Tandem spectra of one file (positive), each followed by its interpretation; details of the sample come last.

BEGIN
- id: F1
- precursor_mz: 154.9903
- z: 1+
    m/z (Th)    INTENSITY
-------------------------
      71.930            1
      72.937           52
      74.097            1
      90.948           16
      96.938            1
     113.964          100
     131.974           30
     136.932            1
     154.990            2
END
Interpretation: Reads as inorganic or metal-containing ion. (p = 0.80). tR 1.1 min.

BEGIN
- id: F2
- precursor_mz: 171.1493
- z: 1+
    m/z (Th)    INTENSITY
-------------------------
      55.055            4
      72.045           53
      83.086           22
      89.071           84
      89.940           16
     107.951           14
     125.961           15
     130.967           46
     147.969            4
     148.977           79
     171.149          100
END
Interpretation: [M+H]+ of C9H18N2O; best candidate, uncertain: 3-Cyclohexyl-1,1-dimethylurea, CN(C)C(=O)NC1CCCCC1. tR 1.3 min.

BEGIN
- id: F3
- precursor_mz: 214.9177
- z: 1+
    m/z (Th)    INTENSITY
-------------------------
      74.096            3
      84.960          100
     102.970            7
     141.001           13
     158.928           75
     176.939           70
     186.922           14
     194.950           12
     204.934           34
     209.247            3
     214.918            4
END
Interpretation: Reads as inorganic or metal-containing ion. (p = 0.80). tR 1.1 min.

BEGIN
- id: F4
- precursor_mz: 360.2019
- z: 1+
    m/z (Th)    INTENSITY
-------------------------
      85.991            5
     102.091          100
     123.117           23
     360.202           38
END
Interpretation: Ion C17H30NO7+, likely [M+H]+ of C17H29NO7; structure open. This scan alone may not settle the call. (p = 0.85). tR 1.2 min.
Structure candidates for C17H29NO7 [M+H]+, most likely first: 0.11 CC1(C)CC(OC(=O)CC(CC(=O)O)C(=O)O)CC(C)(C)N1CCO (in silico); 0.89 not listed

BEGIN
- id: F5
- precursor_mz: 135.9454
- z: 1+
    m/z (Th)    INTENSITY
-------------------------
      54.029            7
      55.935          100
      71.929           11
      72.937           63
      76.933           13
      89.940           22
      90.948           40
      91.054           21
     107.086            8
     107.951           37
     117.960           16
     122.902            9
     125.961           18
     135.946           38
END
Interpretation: Reads as inorganic or metal-containing ion. (p = 0.80). tR 1.2 min.

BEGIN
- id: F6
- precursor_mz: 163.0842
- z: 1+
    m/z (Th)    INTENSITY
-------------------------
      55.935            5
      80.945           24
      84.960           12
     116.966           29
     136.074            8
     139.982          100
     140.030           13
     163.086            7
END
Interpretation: Reads as inorganic or metal-containing ion. This scan alone may not settle the call. (p = 0.72). tR 1.1 min.

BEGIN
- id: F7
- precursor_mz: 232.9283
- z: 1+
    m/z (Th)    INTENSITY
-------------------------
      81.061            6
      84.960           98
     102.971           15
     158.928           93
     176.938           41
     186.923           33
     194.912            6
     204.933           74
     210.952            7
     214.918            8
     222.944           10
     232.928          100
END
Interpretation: Reads as inorganic or metal-containing ion. (p = 0.80). tR 1.2 min.

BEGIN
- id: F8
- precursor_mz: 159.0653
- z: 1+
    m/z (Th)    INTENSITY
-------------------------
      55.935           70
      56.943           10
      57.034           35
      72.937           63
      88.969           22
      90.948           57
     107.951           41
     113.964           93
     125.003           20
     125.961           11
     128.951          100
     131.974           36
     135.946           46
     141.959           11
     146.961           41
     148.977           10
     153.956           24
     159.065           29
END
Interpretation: Ion formula probably C7H11O4+. This scan alone may not settle the call. Much of the strong signal is not assigned to this ion. tR 1.2 min.

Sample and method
Acquired on: Q Exactive
Study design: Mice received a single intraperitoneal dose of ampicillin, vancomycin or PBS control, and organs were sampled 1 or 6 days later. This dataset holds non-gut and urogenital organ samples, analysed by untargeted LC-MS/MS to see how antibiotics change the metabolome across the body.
Run type: blank
Data set: ABX 3D Mouse Plates 22-28
Keywords: 3DMouse
